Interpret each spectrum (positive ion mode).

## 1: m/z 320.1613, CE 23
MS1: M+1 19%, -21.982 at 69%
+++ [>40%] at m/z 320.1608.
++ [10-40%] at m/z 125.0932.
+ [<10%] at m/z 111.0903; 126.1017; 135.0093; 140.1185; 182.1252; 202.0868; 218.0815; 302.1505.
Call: Neutral losses: H2O to 302.1505. Fragments with one fitting formula: 126.1017 C6H12N3+, 111.0903 C6H11N2+. Retention 557 s.

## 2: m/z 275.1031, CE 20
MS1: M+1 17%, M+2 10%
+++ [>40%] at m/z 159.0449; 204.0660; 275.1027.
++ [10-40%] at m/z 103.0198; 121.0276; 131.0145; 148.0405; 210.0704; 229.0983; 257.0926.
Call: Neutral losses: H2O to 257.0926, CH2O2 to 229.0983. Retention 549 s.

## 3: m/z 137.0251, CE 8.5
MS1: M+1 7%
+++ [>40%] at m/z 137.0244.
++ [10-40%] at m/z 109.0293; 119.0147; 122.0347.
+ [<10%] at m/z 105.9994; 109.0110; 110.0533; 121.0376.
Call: Neutral losses: H2O to 119.0147, CO to 109.0293. Retention 546 s.

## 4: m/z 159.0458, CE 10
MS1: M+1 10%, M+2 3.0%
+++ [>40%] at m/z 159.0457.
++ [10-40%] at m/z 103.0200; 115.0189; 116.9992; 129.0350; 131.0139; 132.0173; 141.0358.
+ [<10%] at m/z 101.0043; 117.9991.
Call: Neutral losses: H2O to 141.0358, C2H4 to 131.0139, CH2O to 129.0350, C3H6 to 116.9992. Retention 561 s.

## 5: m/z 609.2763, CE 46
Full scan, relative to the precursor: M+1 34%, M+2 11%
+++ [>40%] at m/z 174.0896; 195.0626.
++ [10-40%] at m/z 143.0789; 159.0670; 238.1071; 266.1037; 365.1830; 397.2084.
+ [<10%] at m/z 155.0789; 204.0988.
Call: [M+H]+ of C33H40N2O9; best candidate, uncertain: Reserpine, COC(=O)C1C2CC3c4[nH]c5cc(OC)ccc5c4CCN3CC2CC(OC(=O)c2cc(OC)c(OC)c(OC)c2)C1OC. Retention 569 s.
Peak assignments: 159.0670: C10H9NO+•; 174.0896: C11H12NO+; 195.0626: C10H11O4+; 238.1071: C15H14N2O+•; 365.1830: C22H25N2O3+; 397.2084: C23H29N2O4+
Chance of each structure for C33H40N2O9 [M+H]+: Reserpine, COC(=O)C1C2CC3c4[nH]c5cc(OC)ccc5c4CCN3CC2CC(OC(=O)c2cc(OC)c(OC)c(OC)c2)C1OC: 0.60; Methoserpidine, COC(=O)C1C2CC3c4[nH]c5ccc(OC)cc5c4CCN3CC2CC(OC(=O)c2cc(OC)c(OC)c(OC)c2)C1OC: 0.12; other: 0.28

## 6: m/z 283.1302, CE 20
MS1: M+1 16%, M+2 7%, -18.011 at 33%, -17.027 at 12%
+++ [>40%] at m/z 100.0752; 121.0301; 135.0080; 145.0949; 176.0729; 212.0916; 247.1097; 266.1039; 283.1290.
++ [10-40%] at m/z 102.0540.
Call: Ion C10H23N2O5S+, likely [M+H]+ of C10H22N2O5S; structure open. Retention 549 s.
Peak assignments: 100.0752: C5H10NO+; 102.0540: C4H8NO2+; 121.0301: C4H9O2S+; 145.0949: C6H13N2O2+; 176.0729: C7H14NO2S+; 266.1039: C10H20NO5S+ (loss of NH3); 283.1290: C10H23N2O5S+ precursor

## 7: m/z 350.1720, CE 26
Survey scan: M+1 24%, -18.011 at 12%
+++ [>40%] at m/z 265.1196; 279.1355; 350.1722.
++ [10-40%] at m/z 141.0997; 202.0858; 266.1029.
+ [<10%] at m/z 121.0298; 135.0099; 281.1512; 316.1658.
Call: Unassigned. Retention 552 s.

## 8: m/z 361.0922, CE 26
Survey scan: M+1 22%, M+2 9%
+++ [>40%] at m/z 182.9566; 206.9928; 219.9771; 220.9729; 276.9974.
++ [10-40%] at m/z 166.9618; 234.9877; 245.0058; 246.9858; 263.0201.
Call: No annotation. Retention 564 s.

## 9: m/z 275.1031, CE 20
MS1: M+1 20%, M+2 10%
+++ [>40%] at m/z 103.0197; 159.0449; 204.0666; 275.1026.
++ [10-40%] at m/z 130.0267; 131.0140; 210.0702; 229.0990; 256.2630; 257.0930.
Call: No annotation. Retention 562 s.

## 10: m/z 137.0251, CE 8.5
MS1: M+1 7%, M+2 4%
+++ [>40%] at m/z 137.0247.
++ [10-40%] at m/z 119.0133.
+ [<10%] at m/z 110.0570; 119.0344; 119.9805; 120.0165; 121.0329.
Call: Neutral losses: H2O to 119.0133. Retention 567 s.

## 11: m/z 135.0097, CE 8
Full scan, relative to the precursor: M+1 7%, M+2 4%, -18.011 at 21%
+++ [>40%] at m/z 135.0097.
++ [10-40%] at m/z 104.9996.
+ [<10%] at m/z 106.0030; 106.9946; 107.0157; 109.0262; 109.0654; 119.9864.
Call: Neutral losses: CO to 107.0157, CH2O to 104.9996. Retention 550 s.

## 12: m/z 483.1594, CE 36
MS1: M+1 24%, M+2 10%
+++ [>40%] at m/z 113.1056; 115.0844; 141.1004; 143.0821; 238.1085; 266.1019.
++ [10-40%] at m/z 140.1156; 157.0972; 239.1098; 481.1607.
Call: Fragments with one fitting formula: 141.1004 C7H13N2O+. Retention 544 s.

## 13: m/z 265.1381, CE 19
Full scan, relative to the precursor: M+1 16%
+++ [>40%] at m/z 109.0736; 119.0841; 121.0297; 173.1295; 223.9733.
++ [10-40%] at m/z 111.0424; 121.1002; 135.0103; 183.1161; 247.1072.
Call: Not annotated. Retention 556 s.

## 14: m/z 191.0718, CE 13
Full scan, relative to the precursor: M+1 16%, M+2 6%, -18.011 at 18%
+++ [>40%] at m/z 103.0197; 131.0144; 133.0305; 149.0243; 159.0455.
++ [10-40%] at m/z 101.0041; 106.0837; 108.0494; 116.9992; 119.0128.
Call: Neutral losses: CH4O to 159.0455, C3H6 to 149.0243. Retention 568 s.

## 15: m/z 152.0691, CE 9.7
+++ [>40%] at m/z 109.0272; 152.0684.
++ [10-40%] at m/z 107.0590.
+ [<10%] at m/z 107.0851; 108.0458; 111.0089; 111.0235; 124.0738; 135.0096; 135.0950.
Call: Best ion formula, uncertain: C8H10NO2+. Another ion of the same compound would help confirm this. Retention 561 s.
Peak assignments: 109.0272: C6H5O2+ (loss of C2H5N); 124.0738: C7H10NO+ (loss of CO); 152.0684: C8H10NO2+ precursor

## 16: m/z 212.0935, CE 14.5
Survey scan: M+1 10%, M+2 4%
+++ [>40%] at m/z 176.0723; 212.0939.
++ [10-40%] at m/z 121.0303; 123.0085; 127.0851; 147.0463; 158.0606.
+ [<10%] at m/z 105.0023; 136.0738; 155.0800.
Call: Ranked ion formulas (unconfirmed): C7H18NO4S+ (score 0.19, explains 28%). Neutral losses: 2 H2O to 176.0723, 3 H2O to 158.0606, C3H9NO2 to 121.0303. Retention 549 s.

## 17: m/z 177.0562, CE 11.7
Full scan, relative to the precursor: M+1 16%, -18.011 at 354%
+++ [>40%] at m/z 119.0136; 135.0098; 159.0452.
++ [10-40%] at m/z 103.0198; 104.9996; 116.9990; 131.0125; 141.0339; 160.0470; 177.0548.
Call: Reads as aluminium adduct ion (AlC5H12NO4+). Retention 553 s.

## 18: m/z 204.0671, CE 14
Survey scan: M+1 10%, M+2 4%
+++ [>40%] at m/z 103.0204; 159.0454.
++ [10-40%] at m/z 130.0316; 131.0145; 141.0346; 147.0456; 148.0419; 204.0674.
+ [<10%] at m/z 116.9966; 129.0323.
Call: Ranked ion formulas (unconfirmed): C8H14NO3S+ (score 0.48, explains 43%). Neutral losses: CH3NO to 159.0454. Retention 549 s.

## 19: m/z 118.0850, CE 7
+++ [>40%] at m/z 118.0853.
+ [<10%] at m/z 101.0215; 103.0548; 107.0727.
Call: Ion formula C5H12NO2+; adduct and structure open. This scan alone may not settle the call. Retention 550 s.

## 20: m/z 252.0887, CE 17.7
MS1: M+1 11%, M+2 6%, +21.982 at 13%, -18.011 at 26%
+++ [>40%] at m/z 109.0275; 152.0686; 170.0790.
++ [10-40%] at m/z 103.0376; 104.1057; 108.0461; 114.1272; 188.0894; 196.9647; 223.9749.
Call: Ranked ion formulas (unconfirmed): C9H18NO5S+ (score 0.56, explains 58%). Top candidate: [M+H]+ of C9H17NO5S. If C9H18NO5S+: main product ions: 188.0894 C8H14NO4+, 170.0790 C8H12NO3+, 152.0686 C8H10NO2+, 114.1272 C7H16N+, 109.0275 C6H5O2+, 108.0461 C3H10NOS+, 104.1057 C5H14NO+, 103.0376 C4H7O3+. Retention 561 s.

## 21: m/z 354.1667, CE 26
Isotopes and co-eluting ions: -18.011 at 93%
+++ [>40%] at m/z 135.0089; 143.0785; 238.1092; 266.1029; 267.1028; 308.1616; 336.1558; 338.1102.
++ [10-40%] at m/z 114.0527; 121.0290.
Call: Neutral losses: H2O to 336.1558, CH2O2 to 308.1616. Retention 568 s.

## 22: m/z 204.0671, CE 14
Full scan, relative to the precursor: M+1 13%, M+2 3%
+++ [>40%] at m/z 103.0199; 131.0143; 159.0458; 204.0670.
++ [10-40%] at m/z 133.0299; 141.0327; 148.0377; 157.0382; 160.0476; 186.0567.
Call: Ranked ion formulas (unconfirmed): C8H14NO3S+ (score 0.80, explains 43%). If C8H14NO3S+: fragments: 186.0567 C8H12NO2S+, 159.0458 C7H11O2S+, 133.0299 C5H9O2S+, 131.0143 C5H7O2S+, 103.0199 C4H7OS+. Neutral losses: H2O to 186.0567, CH3NO to 159.0458. Retention 561 s.

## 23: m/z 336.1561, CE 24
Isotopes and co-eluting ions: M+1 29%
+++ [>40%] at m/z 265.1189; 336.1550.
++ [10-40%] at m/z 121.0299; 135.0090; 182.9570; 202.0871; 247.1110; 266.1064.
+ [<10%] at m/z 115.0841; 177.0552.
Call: Ranked ion formulas (unconfirmed): C13H26N3O5S+ (score 0.09, explains 42%). Retention 565 s.

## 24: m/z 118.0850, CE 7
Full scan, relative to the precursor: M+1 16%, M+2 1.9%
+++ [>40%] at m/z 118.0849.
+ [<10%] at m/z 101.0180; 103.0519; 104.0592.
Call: Ion formula C5H12NO2+; adduct and structure open. This scan alone may not settle the call. Retention 542 s.

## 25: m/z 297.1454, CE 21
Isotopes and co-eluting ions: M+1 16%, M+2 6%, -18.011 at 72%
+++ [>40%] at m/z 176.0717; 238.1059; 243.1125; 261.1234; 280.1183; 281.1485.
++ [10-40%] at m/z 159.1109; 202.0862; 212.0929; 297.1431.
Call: Neutral losses: NH3 to 280.1183, 2 H2O to 261.1234, 3 H2O to 243.1125. Fragments with one fitting formula: 159.1109 C7H15N2O2+. Retention 564 s.

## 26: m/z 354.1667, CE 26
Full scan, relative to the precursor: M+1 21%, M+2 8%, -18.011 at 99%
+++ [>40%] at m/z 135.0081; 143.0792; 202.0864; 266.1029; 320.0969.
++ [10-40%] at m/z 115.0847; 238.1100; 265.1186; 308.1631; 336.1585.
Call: Not annotated. Retention 546 s.

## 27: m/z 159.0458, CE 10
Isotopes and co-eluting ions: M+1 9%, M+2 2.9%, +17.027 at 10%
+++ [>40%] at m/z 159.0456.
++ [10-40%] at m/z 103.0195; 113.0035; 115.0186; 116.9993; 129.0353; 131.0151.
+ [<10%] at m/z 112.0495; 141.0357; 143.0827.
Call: Neutral losses: C2H4 to 131.0151, CH2O to 129.0353, C3H6 to 116.9993, C2H6O to 113.0035. Fragments with one fitting formula: 112.0495 C4H6N3O+. Retention 549 s.

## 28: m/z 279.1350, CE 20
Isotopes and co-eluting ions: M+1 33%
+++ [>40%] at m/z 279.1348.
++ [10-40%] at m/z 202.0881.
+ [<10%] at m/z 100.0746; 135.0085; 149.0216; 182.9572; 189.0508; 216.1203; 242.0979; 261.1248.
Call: Neutral losses: H2O to 261.1248. Fragments with one fitting formula: 100.0746 C5H10NO+. Retention 552 s.

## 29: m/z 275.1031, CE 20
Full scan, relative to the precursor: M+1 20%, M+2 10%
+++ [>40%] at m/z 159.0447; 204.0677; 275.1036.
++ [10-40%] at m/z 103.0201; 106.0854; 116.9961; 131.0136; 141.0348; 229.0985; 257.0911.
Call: Neutral losses: H2O to 257.0911. Fragments with one fitting formula: 106.0854 C4H12NO2+. Retention 542 s.

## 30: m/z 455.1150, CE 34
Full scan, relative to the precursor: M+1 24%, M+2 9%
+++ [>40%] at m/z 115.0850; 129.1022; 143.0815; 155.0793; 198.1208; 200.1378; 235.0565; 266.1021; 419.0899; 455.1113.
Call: Fragments with one fitting formula: 115.0850 C5H11N2O+. Retention 553 s.

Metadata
Source: Homo sapiens
Instrument: Agilent 6550 QTOF
Sample metadata: method: HILIC positive mode; clinical group: unexplained infertility; material: follicular fluid; fertility status: UI; sample source: Follicular fluid
Study: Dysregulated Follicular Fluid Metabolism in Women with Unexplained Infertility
